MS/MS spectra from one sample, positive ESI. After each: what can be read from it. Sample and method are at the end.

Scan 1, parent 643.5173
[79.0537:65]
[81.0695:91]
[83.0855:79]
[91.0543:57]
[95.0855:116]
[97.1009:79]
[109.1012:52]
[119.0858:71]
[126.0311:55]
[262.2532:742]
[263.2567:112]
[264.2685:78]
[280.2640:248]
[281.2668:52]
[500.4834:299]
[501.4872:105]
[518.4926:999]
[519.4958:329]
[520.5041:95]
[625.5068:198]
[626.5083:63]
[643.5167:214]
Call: Best ion formula, uncertain: C36H72N2O5P+. Observed at 1057 s.
Chance of each structure for C36H71N2O5P [M+H]+: CCCCCCCCCC=CCCC=CC(O)C(COP(=O)(O)CCN)NC(=O)CCCCCCCCCCCCCCC: 56%; none of these: 44%
Fragment ions: 643.5167 precursor; 625.5068 C36H70N2O4P+ loss of H2O; 518.4926 C34H64NO2+ loss of C2H8NO3P; 500.4834 C34H62NO+ loss of C2H10NO4P; 280.2640 C18H34NO+; 264.2685 C18H34N+; 262.2532 C18H32N+; 126.0311 C2H9NO3P+; 119.0858 C9H11+; 109.1012 C8H13+; 97.1009 C7H13+; 95.0855 C7H11+; 91.0543 C7H7+; 83.0855 C6H11+; 81.0695 C6H9+; 79.0537 C6H7+

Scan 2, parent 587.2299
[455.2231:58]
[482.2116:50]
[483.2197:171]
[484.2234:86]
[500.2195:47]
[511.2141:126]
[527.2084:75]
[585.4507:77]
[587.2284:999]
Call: Best ion formula, uncertain: C35H31N4O5+. This scan alone may not settle the call. Observed at 1058 s.
Chance of each structure for C35H30N4O5 [M+H]+: C=CC1=C(C)c2cc3[nH]c(c(C=CC(=O)O)c3C)c3c4nc(cc5[nH]c(cc1n2)c(C)c5C=C)C(C)=C4C(=O)C3C(=O)OC: 27%; none of these: 73%
Fragment ions: 587.2284 precursor; 527.2084 C33H27N4O3+ loss of C2H4O2; 511.2141 C33H27N4O2+ loss of C2H4O3; 482.2116 C34H28NO2+ loss of CH3N3O3

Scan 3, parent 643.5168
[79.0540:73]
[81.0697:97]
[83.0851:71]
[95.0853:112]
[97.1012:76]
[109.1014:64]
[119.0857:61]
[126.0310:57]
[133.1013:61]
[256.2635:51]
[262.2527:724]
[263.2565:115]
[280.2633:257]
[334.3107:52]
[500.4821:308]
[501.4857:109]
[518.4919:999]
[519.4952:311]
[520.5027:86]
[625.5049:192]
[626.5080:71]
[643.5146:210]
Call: Best ion formula, uncertain: C36H72N2O5P+. Observed at 1070 s.
Chance of each structure for C36H71N2O5P [M+H]+: CCCCCCCCCC=CCCC=CC(O)C(COP(=O)(O)CCN)NC(=O)CCCCCCCCCCCCCCC: 56%; none of these: 44%
Fragment ions: 643.5146 precursor; 625.5049 C36H70N2O4P+ loss of H2O; 518.4919 C34H64NO2+ loss of C2H8NO3P; 500.4821 C34H62NO+ loss of C2H10NO4P; 334.3107 C22H40NO+; 280.2633 C18H34NO+; 262.2527 C18H32N+; 256.2635 C16H34NO+; 133.1013 C10H13+; 126.0310 C2H9NO3P+; 119.0857 C9H11+; 109.1014 C8H13+; 97.1012 C7H13+; 95.0853 C7H11+; 83.0851 C6H11+; 81.0697 C6H9+; 79.0540 C6H7+

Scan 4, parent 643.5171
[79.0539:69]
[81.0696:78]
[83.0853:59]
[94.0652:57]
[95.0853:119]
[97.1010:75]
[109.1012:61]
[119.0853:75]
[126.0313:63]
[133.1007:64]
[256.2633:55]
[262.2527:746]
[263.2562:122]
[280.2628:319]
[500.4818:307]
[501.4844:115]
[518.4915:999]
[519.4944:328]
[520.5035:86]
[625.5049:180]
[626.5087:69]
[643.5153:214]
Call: Likely formula C36H71N2O5P ([M+H]+, ion C36H72N2O5P+). Observed at 1073 s.
Chance of each structure for C36H71N2O5P [M+H]+: CCCCCCCCCC=CCCC=CC(O)C(COP(=O)(O)CCN)NC(=O)CCCCCCCCCCCCCCC: 56%; none of these: 44%
Fragment ions: 643.5153 precursor; 625.5049 C36H70N2O4P+ loss of H2O; 518.4915 C34H64NO2+ loss of C2H8NO3P; 500.4818 C34H62NO+ loss of C2H10NO4P; 280.2628 C18H34NO+; 262.2527 C18H32N+; 256.2633 C16H34NO+; 133.1007 C10H13+; 126.0313 C2H9NO3P+; 119.0853 C9H11+; 109.1012 C8H13+; 97.1010 C7H13+; 95.0853 C7H11+; 94.0652 C6H8N+; 83.0853 C6H11+; 81.0696 C6H9+; 79.0539 C6H7+

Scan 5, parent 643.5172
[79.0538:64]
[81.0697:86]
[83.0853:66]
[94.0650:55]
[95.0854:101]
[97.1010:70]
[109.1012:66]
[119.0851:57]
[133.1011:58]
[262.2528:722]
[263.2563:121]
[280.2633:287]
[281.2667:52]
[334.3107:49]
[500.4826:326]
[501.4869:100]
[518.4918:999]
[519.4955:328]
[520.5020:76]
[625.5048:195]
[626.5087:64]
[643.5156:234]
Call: Likely formula C36H71N2O5P ([M+H]+, ion C36H72N2O5P+). Observed at 1085 s.
Chance of each structure for C36H71N2O5P [M+H]+: CCCCCCCCCC=CCCC=CC(O)C(COP(=O)(O)CCN)NC(=O)CCCCCCCCCCCCCCC: 56%; none of these: 44%
Fragment ions: 643.5156 precursor; 625.5048 C36H70N2O4P+ loss of H2O; 518.4918 C34H64NO2+ loss of C2H8NO3P; 500.4826 C34H62NO+ loss of C2H10NO4P; 334.3107 C22H40NO+; 280.2633 C18H34NO+; 262.2528 C18H32N+; 133.1011 C10H13+; 119.0851 C9H11+; 109.1012 C8H13+; 97.1010 C7H13+; 95.0854 C7H11+; 94.0650 C6H8N+; 83.0853 C6H11+; 81.0697 C6H9+; 79.0538 C6H7+

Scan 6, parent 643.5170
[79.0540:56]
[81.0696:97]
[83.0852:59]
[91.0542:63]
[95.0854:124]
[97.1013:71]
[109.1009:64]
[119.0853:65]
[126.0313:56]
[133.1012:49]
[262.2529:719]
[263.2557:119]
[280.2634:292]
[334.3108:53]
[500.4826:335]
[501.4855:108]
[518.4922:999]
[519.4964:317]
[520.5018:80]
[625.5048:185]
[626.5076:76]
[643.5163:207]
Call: Likely formula C36H71N2O5P ([M+H]+, ion C36H72N2O5P+). Observed at 1087 s.
Chance of each structure for C36H71N2O5P [M+H]+: CCCCCCCCCC=CCCC=CC(O)C(COP(=O)(O)CCN)NC(=O)CCCCCCCCCCCCCCC: 56%; none of these: 44%
Fragment ions: 643.5163 precursor; 625.5048 C36H70N2O4P+ loss of H2O; 518.4922 C34H64NO2+ loss of C2H8NO3P; 500.4826 C34H62NO+ loss of C2H10NO4P; 334.3108 C22H40NO+; 280.2634 C18H34NO+; 262.2529 C18H32N+; 133.1012 C10H13+; 126.0313 C2H9NO3P+; 119.0853 C9H11+; 109.1009 C8H13+; 97.1013 C7H13+; 95.0854 C7H11+; 91.0542 C7H7+; 83.0852 C6H11+; 81.0696 C6H9+; 79.0540 C6H7+

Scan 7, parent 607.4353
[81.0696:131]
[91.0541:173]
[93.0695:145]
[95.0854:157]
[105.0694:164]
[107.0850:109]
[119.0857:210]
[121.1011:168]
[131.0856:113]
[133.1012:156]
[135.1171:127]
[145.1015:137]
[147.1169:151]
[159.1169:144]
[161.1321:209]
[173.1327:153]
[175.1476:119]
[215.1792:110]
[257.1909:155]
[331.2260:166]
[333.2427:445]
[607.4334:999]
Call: Best ion formula, uncertain: C39H59O5+. Observed at 1093 s.
Fragment ions: 607.4334 precursor; 333.2427 C21H33O3+; 331.2260 C21H31O3+; 257.1909 C18H25O+; 215.1792 C16H23+; 175.1476 C13H19+; 173.1327 C13H17+; 161.1321 C12H17+; 159.1169 C12H15+; 147.1169 C11H15+; 145.1015 C11H13+; 135.1171 C10H15+; 133.1012 C10H13+; 131.0856 C10H11+; 121.1011 C9H13+; 119.0857 C9H11+; 107.0850 C8H11+; 105.0694 C8H9+; 95.0854 C7H11+; 93.0695 C7H9+; 91.0541 C7H7+; 81.0696 C6H9+

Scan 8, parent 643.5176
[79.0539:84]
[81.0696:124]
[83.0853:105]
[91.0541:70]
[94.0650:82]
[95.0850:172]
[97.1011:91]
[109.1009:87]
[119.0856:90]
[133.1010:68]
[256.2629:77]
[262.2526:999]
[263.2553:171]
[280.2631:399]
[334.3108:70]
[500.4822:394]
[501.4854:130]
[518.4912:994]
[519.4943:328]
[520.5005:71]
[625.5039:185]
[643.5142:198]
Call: Likely formula C36H71N2O5P ([M+H]+, ion C36H72N2O5P+). Observed at 1100 s.
Chance of each structure for C36H71N2O5P [M+H]+: CCCCCCCCCC=CCCC=CC(O)C(COP(=O)(O)CCN)NC(=O)CCCCCCCCCCCCCCC: 56%; none of these: 44%
Fragment ions: 643.5142 precursor; 625.5039 C36H70N2O4P+ loss of H2O; 518.4912 C34H64NO2+ loss of C2H8NO3P; 500.4822 C34H62NO+ loss of C2H10NO4P; 334.3108 C22H40NO+; 280.2631 C18H34NO+; 262.2526 C18H32N+; 256.2629 C16H34NO+; 133.1010 C10H13+; 119.0856 C9H11+; 109.1009 C8H13+; 97.1011 C7H13+; 95.0850 C7H11+; 94.0650 C6H8N+; 91.0541 C7H7+; 83.0853 C6H11+; 81.0696 C6H9+; 79.0539 C6H7+

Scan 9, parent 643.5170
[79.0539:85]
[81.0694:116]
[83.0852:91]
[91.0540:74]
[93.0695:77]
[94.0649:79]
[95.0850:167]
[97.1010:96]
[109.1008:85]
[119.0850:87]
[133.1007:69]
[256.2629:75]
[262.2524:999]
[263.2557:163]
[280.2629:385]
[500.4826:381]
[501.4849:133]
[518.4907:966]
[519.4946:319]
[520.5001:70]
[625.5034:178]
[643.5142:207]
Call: Best ion formula, uncertain: C36H72N2O5P+. Observed at 1102 s.
Chance of each structure for C36H71N2O5P [M+H]+: CCCCCCCCCC=CCCC=CC(O)C(COP(=O)(O)CCN)NC(=O)CCCCCCCCCCCCCCC: 56%; none of these: 44%
Fragment ions: 643.5142 precursor; 518.4907 C34H64NO2+ loss of C2H8NO3P; 500.4826 C34H62NO+ loss of C2H10NO4P; 280.2629 C18H34NO+; 262.2524 C18H32N+; 256.2629 C16H34NO+; 133.1007 C10H13+; 119.0850 C9H11+; 109.1008 C8H13+; 97.1010 C7H13+; 95.0850 C7H11+; 94.0649 C6H8N+; 93.0695 C7H9+; 91.0540 C7H7+; 83.0852 C6H11+; 81.0694 C6H9+; 79.0539 C6H7+

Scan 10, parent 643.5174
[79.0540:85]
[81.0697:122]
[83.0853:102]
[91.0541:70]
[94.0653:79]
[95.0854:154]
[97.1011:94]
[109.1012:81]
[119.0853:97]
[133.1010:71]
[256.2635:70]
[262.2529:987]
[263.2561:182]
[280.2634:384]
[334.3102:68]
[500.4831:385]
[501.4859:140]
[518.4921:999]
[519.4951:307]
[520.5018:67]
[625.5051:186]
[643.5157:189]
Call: Likely formula C36H71N2O5P ([M+H]+, ion C36H72N2O5P+). Observed at 1103 s.
Chance of each structure for C36H71N2O5P [M+H]+: CCCCCCCCCC=CCCC=CC(O)C(COP(=O)(O)CCN)NC(=O)CCCCCCCCCCCCCCC: 56%; none of these: 44%
Fragment ions: 643.5157 precursor; 625.5051 C36H70N2O4P+ loss of H2O; 518.4921 C34H64NO2+ loss of C2H8NO3P; 500.4831 C34H62NO+ loss of C2H10NO4P; 334.3102 C22H40NO+; 280.2634 C18H34NO+; 262.2529 C18H32N+; 256.2635 C16H34NO+; 133.1010 C10H13+; 119.0853 C9H11+; 109.1012 C8H13+; 97.1011 C7H13+; 95.0854 C7H11+; 94.0653 C6H8N+; 91.0541 C7H7+; 83.0853 C6H11+; 81.0697 C6H9+; 79.0540 C6H7+

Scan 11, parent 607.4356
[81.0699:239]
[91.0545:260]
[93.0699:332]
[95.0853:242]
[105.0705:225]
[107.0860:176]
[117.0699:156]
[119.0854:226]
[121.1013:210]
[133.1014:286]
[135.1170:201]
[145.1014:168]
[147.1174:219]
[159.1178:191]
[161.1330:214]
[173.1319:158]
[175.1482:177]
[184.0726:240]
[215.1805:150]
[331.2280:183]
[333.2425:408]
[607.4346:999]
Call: Formula candidates: C39H59O5+ (95% of fragment height). If right, neutral C39H58O5, [M+H]+. Assuming C39H59O5+: assigned ions: 333.2425 C21H33O3+, 331.2280 C21H31O3+, 215.1805 C16H23+, 175.1482 C13H19+, 173.1319 C13H17+, 161.1330 C12H17+, 159.1178 C12H15+, 147.1174 C11H15+, 145.1014 C11H13+, 135.1170 C10H15+, 133.1014 C10H13+, 121.1013 C9H13+, 119.0854 C9H11+, 117.0699 C9H9+, 107.0860 C8H11+, 105.0705 C8H9+, 95.0853 C7H11+, 93.0699 C7H9+, 91.0545 C7H7+, 81.0699 C6H9+. Observed at 1106 s.

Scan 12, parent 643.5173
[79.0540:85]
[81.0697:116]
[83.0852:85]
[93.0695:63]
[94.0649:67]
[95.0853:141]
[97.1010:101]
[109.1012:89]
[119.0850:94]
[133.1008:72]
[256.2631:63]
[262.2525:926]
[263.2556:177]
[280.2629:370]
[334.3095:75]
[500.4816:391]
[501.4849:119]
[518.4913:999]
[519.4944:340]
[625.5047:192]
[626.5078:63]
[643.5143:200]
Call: Likely formula C36H71N2O5P ([M+H]+, ion C36H72N2O5P+). Observed at 1116 s.
Chance of each structure for C36H71N2O5P [M+H]+: CCCCCCCCCC=CCCC=CC(O)C(COP(=O)(O)CCN)NC(=O)CCCCCCCCCCCCCCC: 56%; none of these: 44%
Fragment ions: 643.5143 precursor; 625.5047 C36H70N2O4P+ loss of H2O; 518.4913 C34H64NO2+ loss of C2H8NO3P; 500.4816 C34H62NO+ loss of C2H10NO4P; 334.3095 C22H40NO+; 280.2629 C18H34NO+; 262.2525 C18H32N+; 256.2631 C16H34NO+; 133.1008 C10H13+; 119.0850 C9H11+; 109.1012 C8H13+; 97.1010 C7H13+; 95.0853 C7H11+; 94.0649 C6H8N+; 93.0695 C7H9+; 83.0852 C6H11+; 81.0697 C6H9+; 79.0540 C6H7+

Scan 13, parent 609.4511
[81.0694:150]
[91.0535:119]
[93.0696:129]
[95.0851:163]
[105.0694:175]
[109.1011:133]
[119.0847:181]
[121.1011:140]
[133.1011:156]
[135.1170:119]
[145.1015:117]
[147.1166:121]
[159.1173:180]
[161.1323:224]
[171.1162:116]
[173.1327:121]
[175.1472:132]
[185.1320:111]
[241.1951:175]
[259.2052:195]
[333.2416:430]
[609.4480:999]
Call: Best ion formula, uncertain: C39H61O5+. Observed at 1116 s.
Fragment ions: 609.4480 precursor; 333.2416 C21H33O3+; 259.2052 C18H27O+; 241.1951 C18H25+; 185.1320 C14H17+; 175.1472 C13H19+; 173.1327 C13H17+; 171.1162 C13H15+; 161.1323 C12H17+; 159.1173 C12H15+; 147.1166 C11H15+; 145.1015 C11H13+; 135.1170 C10H15+; 133.1011 C10H13+; 121.1011 C9H13+; 119.0847 C9H11+; 109.1011 C8H13+; 105.0694 C8H9+; 95.0851 C7H11+; 93.0696 C7H9+; 91.0535 C7H7+; 81.0694 C6H9+

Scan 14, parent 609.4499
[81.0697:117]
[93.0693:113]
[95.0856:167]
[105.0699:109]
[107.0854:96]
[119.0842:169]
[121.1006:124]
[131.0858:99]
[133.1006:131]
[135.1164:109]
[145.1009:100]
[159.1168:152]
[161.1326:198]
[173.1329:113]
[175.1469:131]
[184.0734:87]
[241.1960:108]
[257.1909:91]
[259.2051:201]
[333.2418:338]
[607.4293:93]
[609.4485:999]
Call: Best ion formula, uncertain: C39H61O5+. Observed at 1118 s.
Fragment ions: 609.4485 precursor; 333.2418 C21H33O3+; 259.2051 C18H27O+; 257.1909 C18H25O+; 241.1960 C18H25+; 173.1329 C13H17+; 161.1326 C12H17+; 159.1168 C12H15+; 145.1009 C11H13+; 135.1164 C10H15+; 133.1006 C10H13+; 131.0858 C10H11+; 121.1006 C9H13+; 107.0854 C8H11+; 105.0699 C8H9+; 95.0856 C7H11+; 93.0693 C7H9+; 81.0697 C6H9+

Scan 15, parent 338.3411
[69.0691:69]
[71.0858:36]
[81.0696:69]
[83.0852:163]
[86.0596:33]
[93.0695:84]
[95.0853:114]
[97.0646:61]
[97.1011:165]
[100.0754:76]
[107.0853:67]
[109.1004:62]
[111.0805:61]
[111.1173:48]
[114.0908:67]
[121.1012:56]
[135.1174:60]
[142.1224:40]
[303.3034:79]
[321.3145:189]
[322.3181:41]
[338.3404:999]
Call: Likely formula C22H43NO ([M+H]+, ion C22H44NO+). Class: Fatty Acyls. Observed at 1120 s.
Fragment ions: 338.3404 precursor; 321.3145 C22H41O+ loss of NH3; 303.3034 C22H39+ loss of H2O + NH3; 142.1224 C8H16NO+ loss of C14H28; 135.1174 C10H15+; 121.1012 C9H13+; 114.0908 C6H12NO+; 111.1173 C8H15+; 111.0805 C7H11O+; 109.1004 C8H13+; 107.0853 C8H11+; 100.0754 C5H10NO+; 97.1011 C7H13+; 97.0646 C6H9O+; 95.0853 C7H11+; 93.0695 C7H9+; 86.0596 C4H8NO+; 83.0852 C6H11+; 81.0696 C6H9+; 71.0858 C5H11+; 69.0691 C5H9+

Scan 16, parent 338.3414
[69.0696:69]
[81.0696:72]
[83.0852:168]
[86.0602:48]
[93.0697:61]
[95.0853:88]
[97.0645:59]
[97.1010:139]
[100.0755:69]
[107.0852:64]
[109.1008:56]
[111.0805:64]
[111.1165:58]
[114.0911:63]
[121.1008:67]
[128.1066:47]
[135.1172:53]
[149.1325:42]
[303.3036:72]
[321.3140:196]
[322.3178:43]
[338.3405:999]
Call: Likely formula C22H43NO ([M+H]+, ion C22H44NO+). Class: Fatty Acyls. Observed at 1121 s.
Fragment ions: 338.3405 precursor; 321.3140 C22H41O+ loss of NH3; 303.3036 C22H39+ loss of H2O + NH3; 149.1325 C11H17+ loss of C11H27NO; 135.1172 C10H15+; 128.1066 C7H14NO+; 121.1008 C9H13+; 114.0911 C6H12NO+; 111.1165 C8H15+; 111.0805 C7H11O+; 109.1008 C8H13+; 107.0852 C8H11+; 100.0755 C5H10NO+; 97.1010 C7H13+; 97.0645 C6H9O+; 95.0853 C7H11+; 93.0697 C7H9+; 86.0602 C4H8NO+; 83.0852 C6H11+; 81.0696 C6H9+; 69.0696 C5H9+

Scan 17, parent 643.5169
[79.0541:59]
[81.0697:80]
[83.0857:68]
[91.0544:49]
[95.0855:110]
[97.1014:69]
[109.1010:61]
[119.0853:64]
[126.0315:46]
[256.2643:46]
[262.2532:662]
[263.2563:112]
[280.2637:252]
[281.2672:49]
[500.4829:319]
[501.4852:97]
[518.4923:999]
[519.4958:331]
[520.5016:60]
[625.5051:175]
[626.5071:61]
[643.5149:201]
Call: Likely formula C36H71N2O5P ([M+H]+, ion C36H72N2O5P+). Observed at 1129 s.
Chance of each structure for C36H71N2O5P [M+H]+: CCCCCCCCCC=CCCC=CC(O)C(COP(=O)(O)CCN)NC(=O)CCCCCCCCCCCCCCC: 56%; none of these: 44%
Fragment ions: 643.5149 precursor; 625.5051 C36H70N2O4P+ loss of H2O; 518.4923 C34H64NO2+ loss of C2H8NO3P; 500.4829 C34H62NO+ loss of C2H10NO4P; 280.2637 C18H34NO+; 262.2532 C18H32N+; 256.2643 C16H34NO+; 126.0315 C2H9NO3P+; 119.0853 C9H11+; 109.1010 C8H13+; 97.1014 C7H13+; 95.0855 C7H11+; 91.0544 C7H7+; 83.0857 C6H11+; 81.0697 C6H9+; 79.0541 C6H7+

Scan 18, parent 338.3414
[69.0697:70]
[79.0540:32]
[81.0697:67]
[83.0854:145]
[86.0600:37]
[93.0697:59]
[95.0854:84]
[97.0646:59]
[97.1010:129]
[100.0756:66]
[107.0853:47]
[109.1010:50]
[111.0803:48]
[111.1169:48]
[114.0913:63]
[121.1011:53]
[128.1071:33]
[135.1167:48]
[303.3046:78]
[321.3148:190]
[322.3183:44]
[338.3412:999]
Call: Likely formula C22H43NO ([M+H]+, ion C22H44NO+). Class: Fatty Acyls. Observed at 1130 s.
Fragment ions: 338.3412 precursor; 321.3148 C22H41O+ loss of NH3; 303.3046 C22H39+ loss of H2O + NH3; 135.1167 C10H15+; 128.1071 C7H14NO+; 121.1011 C9H13+; 114.0913 C6H12NO+; 111.1169 C8H15+; 111.0803 C7H11O+; 109.1010 C8H13+; 107.0853 C8H11+; 100.0756 C5H10NO+; 97.1010 C7H13+; 97.0646 C6H9O+; 95.0854 C7H11+; 93.0697 C7H9+; 86.0600 C4H8NO+; 83.0854 C6H11+; 81.0697 C6H9+; 79.0540 C6H7+; 69.0697 C5H9+

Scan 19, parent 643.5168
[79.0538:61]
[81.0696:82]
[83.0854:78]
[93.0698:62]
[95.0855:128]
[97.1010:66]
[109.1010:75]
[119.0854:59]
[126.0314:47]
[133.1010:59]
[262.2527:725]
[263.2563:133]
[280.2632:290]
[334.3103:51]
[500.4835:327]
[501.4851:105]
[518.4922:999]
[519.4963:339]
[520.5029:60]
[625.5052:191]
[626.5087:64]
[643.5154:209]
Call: Likely formula C36H71N2O5P ([M+H]+, ion C36H72N2O5P+). Observed at 1130 s.
Chance of each structure for C36H71N2O5P [M+H]+: CCCCCCCCCC=CCCC=CC(O)C(COP(=O)(O)CCN)NC(=O)CCCCCCCCCCCCCCC: 56%; none of these: 44%
Fragment ions: 643.5154 precursor; 625.5052 C36H70N2O4P+ loss of H2O; 518.4922 C34H64NO2+ loss of C2H8NO3P; 500.4835 C34H62NO+ loss of C2H10NO4P; 334.3103 C22H40NO+; 280.2632 C18H34NO+; 262.2527 C18H32N+; 133.1010 C10H13+; 126.0314 C2H9NO3P+; 119.0854 C9H11+; 109.1010 C8H13+; 97.1010 C7H13+; 95.0855 C7H11+; 93.0698 C7H9+; 83.0854 C6H11+; 81.0696 C6H9+; 79.0538 C6H7+

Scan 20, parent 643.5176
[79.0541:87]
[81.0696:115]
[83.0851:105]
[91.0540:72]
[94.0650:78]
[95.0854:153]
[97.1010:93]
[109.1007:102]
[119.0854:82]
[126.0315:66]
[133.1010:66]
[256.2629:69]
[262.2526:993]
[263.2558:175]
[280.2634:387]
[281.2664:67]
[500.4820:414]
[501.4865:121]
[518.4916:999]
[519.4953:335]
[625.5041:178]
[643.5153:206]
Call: Likely formula C36H71N2O5P ([M+H]+, ion C36H72N2O5P+). Observed at 1131 s.
Chance of each structure for C36H71N2O5P [M+H]+: CCCCCCCCCC=CCCC=CC(O)C(COP(=O)(O)CCN)NC(=O)CCCCCCCCCCCCCCC: 56%; none of these: 44%
Fragment ions: 643.5153 precursor; 625.5041 C36H70N2O4P+ loss of H2O; 518.4916 C34H64NO2+ loss of C2H8NO3P; 500.4820 C34H62NO+ loss of C2H10NO4P; 280.2634 C18H34NO+; 262.2526 C18H32N+; 256.2629 C16H34NO+; 133.1010 C10H13+; 126.0315 C2H9NO3P+; 119.0854 C9H11+; 109.1007 C8H13+; 97.1010 C7H13+; 95.0854 C7H11+; 94.0650 C6H8N+; 91.0540 C7H7+; 83.0851 C6H11+; 81.0696 C6H9+; 79.0541 C6H7+

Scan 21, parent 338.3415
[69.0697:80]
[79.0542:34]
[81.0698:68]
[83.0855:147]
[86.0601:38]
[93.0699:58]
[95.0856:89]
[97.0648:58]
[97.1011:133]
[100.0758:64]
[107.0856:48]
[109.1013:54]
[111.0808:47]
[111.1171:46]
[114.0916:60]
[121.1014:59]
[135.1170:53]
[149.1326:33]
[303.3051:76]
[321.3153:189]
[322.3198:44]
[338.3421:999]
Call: Likely formula C22H43NO ([M+H]+, ion C22H44NO+). Class: Fatty Acyls. Observed at 1134 s.
Fragment ions: 338.3421 precursor; 321.3153 C22H41O+ loss of NH3; 303.3051 C22H39+ loss of H2O + NH3; 149.1326 C11H17+ loss of C11H27NO; 135.1170 C10H15+; 121.1014 C9H13+; 114.0916 C6H12NO+; 111.1171 C8H15+; 111.0808 C7H11O+; 109.1013 C8H13+; 107.0856 C8H11+; 100.0758 C5H10NO+; 97.1011 C7H13+; 97.0648 C6H9O+; 95.0856 C7H11+; 93.0699 C7H9+; 86.0601 C4H8NO+; 83.0855 C6H11+; 81.0698 C6H9+; 79.0542 C6H7+; 69.0697 C5H9+

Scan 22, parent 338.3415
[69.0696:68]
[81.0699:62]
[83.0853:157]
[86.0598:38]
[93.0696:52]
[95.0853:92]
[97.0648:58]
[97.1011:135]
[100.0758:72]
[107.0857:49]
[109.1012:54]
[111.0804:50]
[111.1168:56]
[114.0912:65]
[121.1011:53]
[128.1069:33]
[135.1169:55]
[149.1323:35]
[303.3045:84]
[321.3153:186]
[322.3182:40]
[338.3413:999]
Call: Likely formula C22H43NO ([M+H]+, ion C22H44NO+). Class: Fatty Acyls. Observed at 1135 s.
Fragment ions: 338.3413 precursor; 321.3153 C22H41O+ loss of NH3; 303.3045 C22H39+ loss of H2O + NH3; 149.1323 C11H17+ loss of C11H27NO; 135.1169 C10H15+; 128.1069 C7H14NO+; 121.1011 C9H13+; 114.0912 C6H12NO+; 111.1168 C8H15+; 111.0804 C7H11O+; 109.1012 C8H13+; 107.0857 C8H11+; 100.0758 C5H10NO+; 97.1011 C7H13+; 97.0648 C6H9O+; 95.0853 C7H11+; 93.0696 C7H9+; 86.0598 C4H8NO+; 83.0853 C6H11+; 81.0699 C6H9+; 69.0696 C5H9+

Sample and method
Source: Orbicella faveolata
Instrument: impact II
Study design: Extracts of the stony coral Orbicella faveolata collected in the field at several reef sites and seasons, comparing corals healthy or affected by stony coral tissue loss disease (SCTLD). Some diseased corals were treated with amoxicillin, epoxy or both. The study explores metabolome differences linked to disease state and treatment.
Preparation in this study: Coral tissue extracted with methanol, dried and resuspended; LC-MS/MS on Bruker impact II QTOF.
Time: Winter
Material: coral tissue extract
Title: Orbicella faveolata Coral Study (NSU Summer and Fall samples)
